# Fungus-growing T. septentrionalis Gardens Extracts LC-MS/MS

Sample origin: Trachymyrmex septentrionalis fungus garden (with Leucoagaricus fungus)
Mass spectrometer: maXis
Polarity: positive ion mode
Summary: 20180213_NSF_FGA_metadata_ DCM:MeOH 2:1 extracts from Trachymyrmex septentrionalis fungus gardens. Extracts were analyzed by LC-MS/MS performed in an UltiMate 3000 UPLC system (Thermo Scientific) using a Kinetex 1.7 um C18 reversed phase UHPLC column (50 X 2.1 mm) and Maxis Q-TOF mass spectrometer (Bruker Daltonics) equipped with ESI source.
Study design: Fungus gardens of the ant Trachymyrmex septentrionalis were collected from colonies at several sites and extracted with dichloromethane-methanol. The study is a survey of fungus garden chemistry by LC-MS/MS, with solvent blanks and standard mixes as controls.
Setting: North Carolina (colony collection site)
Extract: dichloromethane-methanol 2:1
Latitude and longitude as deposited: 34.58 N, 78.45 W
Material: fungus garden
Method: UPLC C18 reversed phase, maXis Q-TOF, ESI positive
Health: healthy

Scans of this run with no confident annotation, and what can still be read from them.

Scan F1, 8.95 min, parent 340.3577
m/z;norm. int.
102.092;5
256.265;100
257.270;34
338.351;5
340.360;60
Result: Tentatively N-hexylhexadecanamide, CCCCCCCCCCCCCCCC(=O)NCCCCCC or a related isomer (C22H45NO, [M+H]+). Confidence 0.65.
Possible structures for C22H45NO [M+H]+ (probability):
  0.65 N-hexylhexadecanamide, CCCCCCCCCCCCCCCC(=O)NCCCCCC
  0.35 other
Peak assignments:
  340.360 = C22H46NO+ precursor
  256.265 = C16H34NO+ (C6H12 lost)
  102.092 = C5H12NO+

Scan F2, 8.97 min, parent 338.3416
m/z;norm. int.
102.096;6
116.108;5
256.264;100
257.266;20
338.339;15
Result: Ion C22H44NO+, likely [M+H]+ of C22H43NO; structure open. This scan alone may not settle the call. Confidence 0.87.
Possible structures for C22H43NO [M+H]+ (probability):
  0.31 N-cyclohexylhexadecanamide, CCCCCCCCCCCCCCCC(=O)NC1CCCCC1
  0.69 other
Peak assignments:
  338.339 = C22H44NO+ precursor
  256.264 = C16H34NO+ (C6H10 lost)
  116.108 = C6H14NO+

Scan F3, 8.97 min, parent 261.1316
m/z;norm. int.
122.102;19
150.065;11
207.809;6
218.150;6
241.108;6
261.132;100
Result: Tentative composition C11H18N4NaO2+.
